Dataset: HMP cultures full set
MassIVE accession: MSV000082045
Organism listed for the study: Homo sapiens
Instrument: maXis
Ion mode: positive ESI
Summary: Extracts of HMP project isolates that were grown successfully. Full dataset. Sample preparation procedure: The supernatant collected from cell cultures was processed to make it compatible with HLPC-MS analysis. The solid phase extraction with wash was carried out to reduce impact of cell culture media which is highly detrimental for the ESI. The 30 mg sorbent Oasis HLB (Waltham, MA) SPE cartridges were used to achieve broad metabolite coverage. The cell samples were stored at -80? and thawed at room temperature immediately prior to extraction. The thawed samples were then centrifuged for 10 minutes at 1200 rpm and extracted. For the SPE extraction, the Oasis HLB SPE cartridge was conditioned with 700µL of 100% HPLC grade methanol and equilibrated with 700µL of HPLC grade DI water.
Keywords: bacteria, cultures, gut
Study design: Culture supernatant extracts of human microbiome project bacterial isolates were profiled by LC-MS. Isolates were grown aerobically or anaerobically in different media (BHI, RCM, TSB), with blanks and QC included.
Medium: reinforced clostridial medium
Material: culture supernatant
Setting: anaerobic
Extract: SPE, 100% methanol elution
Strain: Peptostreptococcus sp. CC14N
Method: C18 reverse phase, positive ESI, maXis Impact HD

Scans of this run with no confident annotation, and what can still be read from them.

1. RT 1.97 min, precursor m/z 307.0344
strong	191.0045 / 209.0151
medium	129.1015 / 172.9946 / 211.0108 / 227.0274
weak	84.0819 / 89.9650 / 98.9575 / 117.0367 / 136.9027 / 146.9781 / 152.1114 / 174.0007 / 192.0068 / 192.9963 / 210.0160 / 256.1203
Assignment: Likely metal adduct ion.

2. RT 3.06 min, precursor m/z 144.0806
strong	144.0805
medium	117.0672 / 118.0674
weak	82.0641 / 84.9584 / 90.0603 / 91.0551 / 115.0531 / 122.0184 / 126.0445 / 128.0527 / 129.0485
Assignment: Tentative composition C10H10N+.

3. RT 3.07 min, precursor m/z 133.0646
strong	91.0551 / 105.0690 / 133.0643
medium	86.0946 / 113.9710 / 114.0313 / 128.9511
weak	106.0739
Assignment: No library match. No confident formula. Mass differences fit CO to 105.0690, C2H2O to 91.0551. Small ions: 91.0551 C7H7+. Commonly read as 91.0551 (benzyl or tropylium), though other structures fit.

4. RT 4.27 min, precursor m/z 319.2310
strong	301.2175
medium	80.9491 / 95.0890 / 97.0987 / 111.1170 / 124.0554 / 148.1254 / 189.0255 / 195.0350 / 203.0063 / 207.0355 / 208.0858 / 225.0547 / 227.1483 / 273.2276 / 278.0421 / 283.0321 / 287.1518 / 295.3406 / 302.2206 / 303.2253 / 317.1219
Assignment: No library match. Candidate ion formulas, none certain: C17H35O3S+, score 0.10. Small ions: 111.1170 C8H15+.
